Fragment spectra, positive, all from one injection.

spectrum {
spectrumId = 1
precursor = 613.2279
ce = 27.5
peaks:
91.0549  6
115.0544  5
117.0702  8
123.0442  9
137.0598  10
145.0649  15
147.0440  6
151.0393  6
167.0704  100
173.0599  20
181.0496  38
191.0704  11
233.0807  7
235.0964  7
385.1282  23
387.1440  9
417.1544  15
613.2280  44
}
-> Tentative composition C32H37O12+. Likely class: Furanoid lignans. Confidence 0.82.
Assigned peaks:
- 613.2280: C32H37O12+ (precursor)
- 417.1544: C22H25O8+
- 387.1440: C21H23O7+
- 385.1282: C21H21O7+
- 235.0964: C13H15O4+
- 233.0807: C13H13O4+
- 191.0704: C11H11O3+
- 181.0496: C9H9O4+
- 173.0599: C11H9O2+
- 167.0704: C9H11O3+
- 151.0393: C8H7O3+
- 147.0440: C9H7O2+
- 145.0649: C10H9O+
- 137.0598: C8H9O2+
- 123.0442: C7H7O2+
- 117.0702: C9H9+
- 115.0544: C9H7+
- 91.0549: C7H7+

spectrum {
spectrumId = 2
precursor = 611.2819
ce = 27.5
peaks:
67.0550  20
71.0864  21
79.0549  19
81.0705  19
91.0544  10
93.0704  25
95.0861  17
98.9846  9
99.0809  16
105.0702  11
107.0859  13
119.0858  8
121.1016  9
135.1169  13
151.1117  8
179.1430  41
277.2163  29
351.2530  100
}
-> Tentatively the lipid PI 18:2 (C27H47O13P, [M+H]+). Confidence 0.78.
Assigned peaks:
- 351.2530: C21H35O4+
- 277.2163: C18H29O2+
- 179.1430: C12H19O+
- 151.1117: C10H15O+
- 135.1169: C10H15+
- 121.1016: C9H13+
- 119.0858: C9H11+
- 107.0859: C8H11+
- 105.0702: C8H9+
- 99.0809: C6H11O+
- 98.9846: H4O4P+
- 95.0861: C7H11+
- 93.0704: C7H9+
- 91.0544: C7H7+
- 81.0705: C6H9+
- 79.0549: C6H7+
- 71.0864: C5H11+
- 67.0550: C5H7+

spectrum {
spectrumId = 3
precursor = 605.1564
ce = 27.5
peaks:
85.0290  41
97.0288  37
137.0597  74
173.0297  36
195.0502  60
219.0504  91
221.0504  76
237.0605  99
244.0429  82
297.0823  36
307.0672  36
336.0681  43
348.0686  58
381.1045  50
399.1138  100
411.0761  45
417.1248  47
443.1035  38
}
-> Neutral losses: C6H10O5 to 443.1035. Small ions: 97.0288 C5H5O2+, 85.0290 C4H5O2+. Ranked ion formulas (unconfirmed): C29H30N2NaO9S+, score 0.13. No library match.

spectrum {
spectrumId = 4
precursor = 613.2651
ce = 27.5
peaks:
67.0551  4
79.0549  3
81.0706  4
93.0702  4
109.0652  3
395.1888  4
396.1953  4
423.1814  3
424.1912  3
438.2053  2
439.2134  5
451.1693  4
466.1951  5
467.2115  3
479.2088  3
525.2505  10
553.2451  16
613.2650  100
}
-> Neutral losses: C2H4O2 to 553.2451. Small ions: 109.0652 C7H9O+, 93.0702 C7H9+, 81.0706 C6H9+, 79.0549 C6H7+. No formula scored well. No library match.

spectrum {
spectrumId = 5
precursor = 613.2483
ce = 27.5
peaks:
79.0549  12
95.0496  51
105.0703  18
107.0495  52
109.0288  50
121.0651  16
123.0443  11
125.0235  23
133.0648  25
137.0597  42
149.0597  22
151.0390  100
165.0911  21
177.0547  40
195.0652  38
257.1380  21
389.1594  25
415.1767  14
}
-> Tentative composition C29H41O14+. Confidence 0.79.
Assigned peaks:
- 415.1767: C23H27O7+
- 389.1594: C21H25O7+
- 257.1380: C13H21O5+
- 195.0652: C10H11O4+
- 177.0547: C10H9O3+
- 165.0911: C10H13O2+
- 151.0390: C8H7O3+
- 149.0597: C9H9O2+
- 137.0597: C8H9O2+
- 133.0648: C9H9O+
- 125.0235: C6H5O3+
- 123.0443: C7H7O2+
- 121.0651: C8H9O+
- 109.0288: C6H5O2+
- 107.0495: C7H7O+
- 105.0703: C8H9+
- 95.0496: C6H7O+
- 79.0549: C6H7+

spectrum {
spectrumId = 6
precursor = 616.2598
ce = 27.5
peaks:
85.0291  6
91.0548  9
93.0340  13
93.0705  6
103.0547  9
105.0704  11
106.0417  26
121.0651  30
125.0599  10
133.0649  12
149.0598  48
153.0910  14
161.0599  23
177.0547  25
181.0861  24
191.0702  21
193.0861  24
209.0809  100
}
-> Tentatively COc1cc(C=CCO)cc(OC)c1OC(CO)C(O)c1cc(OC)c(OC2OC(CO)C(O)C(O)C2O)c(OC)c1 or a related isomer (C28H38O14, [M+NH4]+). Confidence 0.52.
Assigned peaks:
- 209.0809: C11H13O4+
- 193.0861: C11H13O3+
- 191.0702: C11H11O3+
- 181.0861: C10H13O3+
- 177.0547: C10H9O3+
- 161.0599: C10H9O2+
- 153.0910: C9H13O2+
- 149.0598: C9H9O2+
- 133.0649: C9H9O+
- 125.0599: C7H9O2+
- 121.0651: C8H9O+
- 106.0417: C7H6O+•
- 105.0704: C8H9+
- 103.0547: C8H7+
- 93.0705: C7H9+
- 93.0340: C6H5O+
- 91.0548: C7H7+
- 85.0291: C4H5O2+

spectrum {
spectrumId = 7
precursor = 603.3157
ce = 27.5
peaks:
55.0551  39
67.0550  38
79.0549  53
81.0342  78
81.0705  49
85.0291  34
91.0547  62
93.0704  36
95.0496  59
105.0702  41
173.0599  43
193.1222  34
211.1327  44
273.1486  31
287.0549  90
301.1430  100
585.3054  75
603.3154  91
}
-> Tentative composition C33H47O10+. Confidence 0.81.
Assigned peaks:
- 603.3154: C33H47O10+ (precursor)
- 585.3054: C33H45O9+
- 287.0549: C15H11O6+
- 273.1486: C17H21O3+
- 211.1327: C12H19O3+
- 193.1222: C12H17O2+
- 173.0599: C11H9O2+
- 105.0702: C8H9+
- 95.0496: C6H7O+
- 93.0704: C7H9+
- 91.0547: C7H7+
- 85.0291: C4H5O2+
- 81.0705: C6H9+
- 81.0342: C5H5O+
- 79.0549: C6H7+
- 67.0550: C5H7+
- 55.0551: C4H7+

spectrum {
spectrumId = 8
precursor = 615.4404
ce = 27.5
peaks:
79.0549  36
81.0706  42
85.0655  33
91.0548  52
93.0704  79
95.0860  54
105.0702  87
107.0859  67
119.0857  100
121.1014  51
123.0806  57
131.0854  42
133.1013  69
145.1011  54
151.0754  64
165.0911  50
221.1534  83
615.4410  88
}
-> Tentative composition C41H59O4+. Confidence 0.64.
Assigned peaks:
- 615.4410: C41H59O4+ (precursor)
- 221.1534: C14H21O2+
- 165.0911: C10H13O2+
- 151.0754: C9H11O2+
- 145.1011: C11H13+
- 133.1013: C10H13+
- 131.0854: C10H11+
- 123.0806: C8H11O+
- 121.1014: C9H13+
- 119.0857: C9H11+
- 107.0859: C8H11+
- 105.0702: C8H9+
- 95.0860: C7H11+
- 93.0704: C7H9+
- 91.0548: C7H7+
- 85.0655: C5H9O+
- 81.0706: C6H9+
- 79.0549: C6H7+

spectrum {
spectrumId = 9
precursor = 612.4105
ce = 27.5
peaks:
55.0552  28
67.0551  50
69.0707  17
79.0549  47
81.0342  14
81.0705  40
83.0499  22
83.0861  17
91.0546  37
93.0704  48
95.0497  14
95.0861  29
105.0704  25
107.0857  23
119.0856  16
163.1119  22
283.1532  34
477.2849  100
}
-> Ion C33H58NO9+, likely [M+NH4]+ of C33H54O9; structure open. Confidence 0.77.
Assigned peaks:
- 163.1119: C11H15O+
- 119.0856: C9H11+
- 107.0857: C8H11+
- 105.0704: C8H9+
- 95.0861: C7H11+
- 95.0497: C6H7O+
- 93.0704: C7H9+
- 91.0546: C7H7+
- 83.0861: C6H11+
- 83.0499: C5H7O+
- 81.0705: C6H9+
- 81.0342: C5H5O+
- 79.0549: C6H7+
- 69.0707: C5H9+
- 67.0551: C5H7+
- 55.0552: C4H7+

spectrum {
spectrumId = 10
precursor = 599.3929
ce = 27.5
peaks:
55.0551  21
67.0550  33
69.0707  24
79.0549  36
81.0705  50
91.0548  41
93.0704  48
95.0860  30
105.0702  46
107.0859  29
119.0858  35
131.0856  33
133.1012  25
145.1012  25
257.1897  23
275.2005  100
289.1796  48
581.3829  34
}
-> Neutral losses: H2O to 581.3829. Ranked ion formulas (unconfirmed): C36H55O7+, score 0.79; C34H56NaO7+, score 0.12. If right, neutral C36H54O7, [M+H]+. If C36H55O7+: main product ions: 289.1796 C18H25O3+, 275.2005 C18H27O2+, 257.1897 C18H25O+, 145.1012 C11H13+, 133.1012 C10H13+, 131.0856 C10H11+, 119.0858 C9H11+, 107.0859 C8H11+, 105.0702 C8H9+, 95.0860 C7H11+, 93.0704 C7H9+, 91.0548 C7H7+, 81.0705 C6H9+, 79.0549 C6H7+, 69.0707 C5H9+, 67.0550 C5H7+, 55.0551 C4H7+. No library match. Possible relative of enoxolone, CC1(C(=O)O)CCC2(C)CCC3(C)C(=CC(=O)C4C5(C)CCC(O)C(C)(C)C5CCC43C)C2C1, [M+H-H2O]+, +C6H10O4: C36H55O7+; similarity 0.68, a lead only.

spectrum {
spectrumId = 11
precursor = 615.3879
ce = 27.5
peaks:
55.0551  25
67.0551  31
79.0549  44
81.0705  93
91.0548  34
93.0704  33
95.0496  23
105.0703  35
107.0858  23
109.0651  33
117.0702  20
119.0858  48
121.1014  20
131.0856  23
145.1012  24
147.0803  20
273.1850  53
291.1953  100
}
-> Small ions: 147.0803 C10H11O+, 145.1012 C11H13+, 131.0856 C10H11+, 121.1014 C9H13+, 119.0858 C9H11+, 117.0702 C9H9+, 109.0651 C7H9O+, 107.0858 C8H11+, 105.0703 C8H9+, 95.0496 C6H7O+, 93.0704 C7H9+, 91.0548 C7H7+, 81.0705 C6H9+, 79.0549 C6H7+. Possible markers: 91.0548 (benzyl or tropylium). Ranked ion formulas (unconfirmed): C36H55O8+, score 0.30. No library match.

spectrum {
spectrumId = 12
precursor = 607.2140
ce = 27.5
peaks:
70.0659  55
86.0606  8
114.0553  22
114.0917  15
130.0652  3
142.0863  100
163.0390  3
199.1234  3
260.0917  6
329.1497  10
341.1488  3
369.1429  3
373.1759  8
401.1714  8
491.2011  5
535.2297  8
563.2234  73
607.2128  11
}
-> Small ions: 142.0863 C7H12NO2+, 114.0917 C6H12NO+, 114.0553 C5H8NO2+, 86.0606 C4H8NO+. No formula scored well. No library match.

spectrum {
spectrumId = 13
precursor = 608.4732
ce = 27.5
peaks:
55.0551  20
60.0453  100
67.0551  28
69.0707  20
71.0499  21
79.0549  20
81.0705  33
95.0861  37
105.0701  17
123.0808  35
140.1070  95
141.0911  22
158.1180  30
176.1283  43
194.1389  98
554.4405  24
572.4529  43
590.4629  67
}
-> Tentative composition C32H66NO9+. The call may need more than this one scan. Confidence 0.59.
Assigned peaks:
- 590.4629: C32H64NO8+
- 572.4529: C32H62NO7+
- 194.1389: C8H20NO4+
- 176.1283: C8H18NO3+
- 158.1180: C8H16NO2+
- 141.0911: C8H13O2+
- 123.0808: C8H11O+
- 105.0701: C8H9+
- 95.0861: C7H11+
- 81.0705: C6H9+
- 79.0549: C6H7+
- 71.0499: C4H7O+
- 69.0707: C5H9+
- 67.0551: C5H7+
- 55.0551: C4H7+

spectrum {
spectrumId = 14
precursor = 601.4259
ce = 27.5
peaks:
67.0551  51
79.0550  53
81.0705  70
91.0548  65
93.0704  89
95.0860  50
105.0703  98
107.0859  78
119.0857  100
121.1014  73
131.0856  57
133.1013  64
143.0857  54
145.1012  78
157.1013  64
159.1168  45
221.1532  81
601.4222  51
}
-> Small ions: 159.1168 C12H15+, 157.1013 C12H13+, 145.1012 C11H13+, 143.0857 C11H11+, 133.1013 C10H13+, 131.0856 C10H11+, 121.1014 C9H13+, 119.0857 C9H11+, 107.0859 C8H11+, 105.0703 C8H9+, 95.0860 C7H11+, 93.0704 C7H9+, 91.0548 C7H7+, 81.0705 C6H9+. Possible markers: 91.0548 (benzyl or tropylium). Ranked ion formulas (unconfirmed): C40H57O4+, score 0.32. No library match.

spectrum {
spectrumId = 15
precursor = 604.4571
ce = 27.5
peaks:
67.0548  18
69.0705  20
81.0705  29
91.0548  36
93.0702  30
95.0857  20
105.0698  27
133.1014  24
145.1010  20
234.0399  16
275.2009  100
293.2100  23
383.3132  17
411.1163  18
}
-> Tentative composition C36H62NO6+. Confidence 0.79.
Assigned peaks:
- 275.2009: C18H27O2+
- 234.0399: C11H8NO5+
- 145.1010: C11H13+
- 133.1014: C10H13+
- 105.0698: C8H9+
- 95.0857: C7H11+
- 93.0702: C7H9+
- 91.0548: C7H7+
- 81.0705: C6H9+
- 69.0705: C5H9+
- 67.0548: C5H7+

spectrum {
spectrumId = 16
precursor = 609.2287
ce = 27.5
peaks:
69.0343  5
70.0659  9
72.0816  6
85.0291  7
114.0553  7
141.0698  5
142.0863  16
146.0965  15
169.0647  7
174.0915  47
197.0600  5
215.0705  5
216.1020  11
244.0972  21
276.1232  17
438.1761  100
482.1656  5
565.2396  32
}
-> Neutral losses: CO2 to 565.2396. Small ions: 146.0965 C10H12N+, 142.0863 C7H12NO2+, 141.0698 C11H9+, 114.0553 C5H8NO2+, 85.0291 C4H5O2+. Ranked ion formulas (unconfirmed): C28H37N2O13+, score 0.43. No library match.

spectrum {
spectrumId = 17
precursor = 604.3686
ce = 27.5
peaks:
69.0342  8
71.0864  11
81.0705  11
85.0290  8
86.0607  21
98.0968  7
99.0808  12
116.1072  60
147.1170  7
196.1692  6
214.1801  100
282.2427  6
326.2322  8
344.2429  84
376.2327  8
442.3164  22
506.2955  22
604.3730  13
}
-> Neutral losses: C6H10O5 to 442.3164. Ranked ion formulas (unconfirmed): C30H54NO11+, score 0.74. If C30H54NO11+: peaks explained: 506.2955 C24H44NO10+, 442.3164 C24H44NO6+, 376.2327 C18H34NO7+, 344.2429 C18H34NO5+, 282.2427 C17H32NO2+, 214.1801 C12H24NO2+, 196.1692 C12H22NO+, 147.1170 C11H15+, 99.0808 C6H11O+, 85.0290 C4H5O2+, 81.0705 C6H9+, 71.0864 C5H11+, 69.0342 C4H5O+. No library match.

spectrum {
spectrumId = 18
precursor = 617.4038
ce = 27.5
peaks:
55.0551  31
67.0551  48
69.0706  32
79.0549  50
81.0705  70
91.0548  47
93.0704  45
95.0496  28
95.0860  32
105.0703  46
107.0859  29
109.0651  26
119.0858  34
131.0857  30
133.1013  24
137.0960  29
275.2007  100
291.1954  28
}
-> Tentative composition C36H57O8+. Confidence 0.63.
Assigned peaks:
- 291.1954: C18H27O3+
- 275.2007: C18H27O2+
- 137.0960: C9H13O+
- 133.1013: C10H13+
- 131.0857: C10H11+
- 119.0858: C9H11+
- 109.0651: C7H9O+
- 107.0859: C8H11+
- 105.0703: C8H9+
- 95.0860: C7H11+
- 95.0496: C6H7O+
- 93.0704: C7H9+
- 91.0548: C7H7+
- 81.0705: C6H9+
- 79.0549: C6H7+
- 69.0706: C5H9+
- 67.0551: C5H7+
- 55.0551: C4H7+

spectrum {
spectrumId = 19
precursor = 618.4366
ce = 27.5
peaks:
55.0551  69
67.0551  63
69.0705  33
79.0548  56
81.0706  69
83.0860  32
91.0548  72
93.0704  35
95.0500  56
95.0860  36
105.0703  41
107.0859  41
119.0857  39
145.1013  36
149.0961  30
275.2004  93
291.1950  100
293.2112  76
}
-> Ion C36H60NO7+, likely [M+NH4]+ of C36H56O7; structure open. Confidence 0.82.
Assigned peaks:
- 293.2112: C18H29O3+
- 275.2004: C18H27O2+
- 149.0961: C10H13O+
- 145.1013: C11H13+
- 119.0857: C9H11+
- 107.0859: C8H11+
- 105.0703: C8H9+
- 95.0860: C7H11+
- 95.0500: C6H7O+
- 93.0704: C7H9+
- 91.0548: C7H7+
- 83.0860: C6H11+
- 81.0706: C6H9+
- 79.0548: C6H7+
- 69.0705: C5H9+
- 67.0551: C5H7+
- 55.0551: C4H7+

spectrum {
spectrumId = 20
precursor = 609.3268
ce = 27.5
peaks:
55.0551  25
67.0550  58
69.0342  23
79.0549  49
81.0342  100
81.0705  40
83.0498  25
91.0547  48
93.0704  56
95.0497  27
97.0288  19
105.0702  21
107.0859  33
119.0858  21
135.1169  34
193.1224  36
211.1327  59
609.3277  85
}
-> Tentative composition C32H49O11+. Confidence 0.81.
Assigned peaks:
- 609.3277: C32H49O11+ (precursor)
- 211.1327: C12H19O3+
- 193.1224: C12H17O2+
- 135.1169: C10H15+
- 119.0858: C9H11+
- 107.0859: C8H11+
- 105.0702: C8H9+
- 97.0288: C5H5O2+
- 95.0497: C6H7O+
- 93.0704: C7H9+
- 91.0547: C7H7+
- 83.0498: C5H7O+
- 81.0705: C6H9+
- 81.0342: C5H5O+
- 79.0549: C6H7+
- 69.0342: C4H5O+
- 67.0550: C5H7+
- 55.0551: C4H7+

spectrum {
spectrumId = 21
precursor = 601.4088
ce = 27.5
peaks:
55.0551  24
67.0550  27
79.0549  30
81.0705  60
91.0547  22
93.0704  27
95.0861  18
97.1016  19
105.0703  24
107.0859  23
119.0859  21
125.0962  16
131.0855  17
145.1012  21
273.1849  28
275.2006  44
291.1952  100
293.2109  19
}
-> Ranked ion formulas (unconfirmed): C36H57O7+, score 0.67. If right, neutral C36H56O7, [M+H]+. If C36H57O7+: main product ions: 293.2109 C18H29O3+, 291.1952 C18H27O3+, 275.2006 C18H27O2+, 273.1849 C18H25O2+, 145.1012 C11H13+, 131.0855 C10H11+, 125.0962 C8H13O+, 119.0859 C9H11+, 107.0859 C8H11+, 105.0703 C8H9+, 97.1016 C7H13+, 95.0861 C7H11+, 93.0704 C7H9+, 91.0547 C7H7+, 81.0705 C6H9+, 79.0549 C6H7+, 67.0550 C5H7+, 55.0551 C4H7+. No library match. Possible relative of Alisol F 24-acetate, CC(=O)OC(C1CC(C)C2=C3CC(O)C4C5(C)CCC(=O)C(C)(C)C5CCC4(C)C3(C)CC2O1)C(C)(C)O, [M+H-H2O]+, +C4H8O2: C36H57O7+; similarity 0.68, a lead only.

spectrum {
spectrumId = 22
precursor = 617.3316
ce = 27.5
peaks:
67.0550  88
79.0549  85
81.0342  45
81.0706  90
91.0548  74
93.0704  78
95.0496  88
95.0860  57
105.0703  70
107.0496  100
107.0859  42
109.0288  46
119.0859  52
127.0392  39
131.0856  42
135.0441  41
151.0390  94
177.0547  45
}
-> Tentative composition C34H49O10+. Confidence 0.83.
Assigned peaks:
- 177.0547: C10H9O3+
- 151.0390: C8H7O3+
- 135.0441: C8H7O2+
- 131.0856: C10H11+
- 127.0392: C6H7O3+
- 119.0859: C9H11+
- 109.0288: C6H5O2+
- 107.0859: C8H11+
- 107.0496: C7H7O+
- 105.0703: C8H9+
- 95.0860: C7H11+
- 95.0496: C6H7O+
- 93.0704: C7H9+
- 91.0548: C7H7+
- 81.0706: C6H9+
- 81.0342: C5H5O+
- 79.0549: C6H7+
- 67.0550: C5H7+

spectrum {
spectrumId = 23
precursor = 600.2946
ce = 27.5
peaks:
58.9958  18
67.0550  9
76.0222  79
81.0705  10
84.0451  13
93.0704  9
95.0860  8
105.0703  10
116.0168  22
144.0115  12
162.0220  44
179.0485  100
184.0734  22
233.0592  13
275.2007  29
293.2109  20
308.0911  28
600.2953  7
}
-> Tentative composition C28H46N3O9S+. Likely class: Carboxylic acids and derivatives. Confidence 0.86.
Assigned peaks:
- 600.2953: C28H46N3O9S+ (precursor)
- 308.0911: C10H18N3O6S+
- 293.2109: C18H29O3+
- 275.2007: C18H27O2+
- 233.0592: C8H13N2O4S+
- 184.0734: C9H12O4+•
- 179.0485: C5H11N2O3S+
- 162.0220: C5H8NO3S+
- 144.0115: C5H6NO2S+
- 116.0168: C4H6NOS+
- 105.0703: C8H9+
- 95.0860: C7H11+
- 93.0704: C7H9+
- 84.0451: C4H6NO+
- 81.0705: C6H9+
- 76.0222: C2H6NS+
- 67.0550: C5H7+
- 58.9958: C2H3S+

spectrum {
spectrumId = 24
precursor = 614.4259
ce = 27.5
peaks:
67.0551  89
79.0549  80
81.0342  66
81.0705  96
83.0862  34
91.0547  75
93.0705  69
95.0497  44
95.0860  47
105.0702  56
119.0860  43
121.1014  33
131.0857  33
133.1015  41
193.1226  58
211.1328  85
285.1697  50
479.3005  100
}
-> Ion C33H60NO9+, likely [M+NH4]+ of C33H56O9; structure open. Confidence 0.81.
Assigned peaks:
- 285.1697: C15H25O5+
- 211.1328: C12H19O3+
- 193.1226: C12H17O2+
- 133.1015: C10H13+
- 131.0857: C10H11+
- 121.1014: C9H13+
- 119.0860: C9H11+
- 105.0702: C8H9+
- 95.0860: C7H11+
- 95.0497: C6H7O+
- 93.0705: C7H9+
- 91.0547: C7H7+
- 83.0862: C6H11+
- 81.0705: C6H9+
- 81.0342: C5H5O+
- 79.0549: C6H7+
- 67.0551: C5H7+

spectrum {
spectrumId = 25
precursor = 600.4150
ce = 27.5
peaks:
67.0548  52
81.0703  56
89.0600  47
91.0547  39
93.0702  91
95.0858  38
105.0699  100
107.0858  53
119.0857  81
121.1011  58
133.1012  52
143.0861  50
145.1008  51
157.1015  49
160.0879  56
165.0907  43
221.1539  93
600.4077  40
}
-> Small ions: 157.1015 C12H13+, 143.0861 C11H11+, 133.1012 C10H13+, 121.1011 C9H13+, 119.0857 C9H11+, 107.0858 C8H11+, 105.0699 C8H9+, 95.0858 C7H11+, 93.0702 C7H9+, 91.0547 C7H7+, 89.0600 C4H9O2+, 81.0703 C6H9+, 67.0548 C5H7+. Possible markers: 91.0547 (benzyl or tropylium), 89.0600 (polyethylene glycol unit). No formula scored well. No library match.

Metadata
Source given for the study: Lonicera japonica
Instrument: Q Exactive
Title: Reference metabolome of Lonicera japonica, several tissues, redundant spectra removed
